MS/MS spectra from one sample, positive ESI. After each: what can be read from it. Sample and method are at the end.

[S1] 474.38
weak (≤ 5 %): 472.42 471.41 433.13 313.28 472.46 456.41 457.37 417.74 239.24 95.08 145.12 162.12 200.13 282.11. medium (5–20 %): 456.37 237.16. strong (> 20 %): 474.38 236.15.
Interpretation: Tentative composition C26H52NO6+. Estimated probability 0.57. Retention time: 363 s.

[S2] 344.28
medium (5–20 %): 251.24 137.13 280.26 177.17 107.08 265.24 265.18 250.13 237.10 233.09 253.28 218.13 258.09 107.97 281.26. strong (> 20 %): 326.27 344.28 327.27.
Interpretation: Tentative composition C19H38NO4+. Estimated probability 0.84. Retention time: 380 s.

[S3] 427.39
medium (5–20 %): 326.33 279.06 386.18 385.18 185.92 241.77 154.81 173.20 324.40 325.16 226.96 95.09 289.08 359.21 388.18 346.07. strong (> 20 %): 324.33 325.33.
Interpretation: Tentative composition C25H51N2O3+. Estimated probability 0.57. Retention time: 386 s.
Possible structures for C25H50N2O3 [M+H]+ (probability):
carboxymethyl-dimethyl-[3-(octadecanoylamino)propyl]azanium, CCCCCCCCCCCCCCCCCC(=O)NCCC[N+](C)(C)CC(=O)[O-] (0.38)
CC(C)CCCCCCCCCCCCCCC(=O)NCCC[N+](C)(C)CC(=O)[O-] (0.04)
something else (0.58)

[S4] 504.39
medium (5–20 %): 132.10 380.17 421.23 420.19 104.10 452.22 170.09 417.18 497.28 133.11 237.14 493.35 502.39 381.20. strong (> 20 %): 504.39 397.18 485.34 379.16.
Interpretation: Tentative composition C25H55NNaO7+. Another ion of the same compound would help confirm this. Retention time: 391 s.

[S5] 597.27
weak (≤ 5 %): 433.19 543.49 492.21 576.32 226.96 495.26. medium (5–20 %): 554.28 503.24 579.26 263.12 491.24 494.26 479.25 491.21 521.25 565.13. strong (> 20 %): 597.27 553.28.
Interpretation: Tentative composition C31H42NaO10+. Estimated probability 0.59. Retention time: 443 s.

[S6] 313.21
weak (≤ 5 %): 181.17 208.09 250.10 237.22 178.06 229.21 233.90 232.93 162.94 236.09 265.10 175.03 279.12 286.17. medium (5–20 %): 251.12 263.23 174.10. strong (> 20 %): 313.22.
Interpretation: Ion formula C19H30NaO2+; adduct and structure open. Another ion of the same compound would help confirm this. Retention time: 515 s.

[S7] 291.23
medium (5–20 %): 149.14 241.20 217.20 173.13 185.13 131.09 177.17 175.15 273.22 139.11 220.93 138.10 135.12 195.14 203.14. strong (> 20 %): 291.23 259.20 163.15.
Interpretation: Ion formula C19H31O2+; adduct and structure open. Retention time: 517 s.

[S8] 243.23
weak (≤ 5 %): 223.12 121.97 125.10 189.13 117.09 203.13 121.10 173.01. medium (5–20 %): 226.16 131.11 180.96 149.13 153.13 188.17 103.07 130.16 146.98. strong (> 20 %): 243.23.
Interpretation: Tentative composition C15H31O2+. A better scan would help confirm this. Retention time: 564 s.

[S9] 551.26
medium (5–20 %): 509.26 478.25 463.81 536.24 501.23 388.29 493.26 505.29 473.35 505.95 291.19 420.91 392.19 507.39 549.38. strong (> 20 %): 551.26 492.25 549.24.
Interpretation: Tentative composition C30H40NaO8+. A better scan would help confirm this. Retention time: 577 s.

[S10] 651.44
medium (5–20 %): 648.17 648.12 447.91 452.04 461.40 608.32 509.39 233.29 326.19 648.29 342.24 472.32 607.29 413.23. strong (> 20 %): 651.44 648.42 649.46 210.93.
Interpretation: Tentative composition C39H64KO5+. Another ion of the same compound would help confirm this. Retention time: 661 s.

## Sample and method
Source: Cyanobacteria
MS platform: maXis
Preparation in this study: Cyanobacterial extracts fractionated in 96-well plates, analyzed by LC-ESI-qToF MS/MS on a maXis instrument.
Method: LC-ESI-qToF MS/MS, maXis
Data set: Cyanobacteria
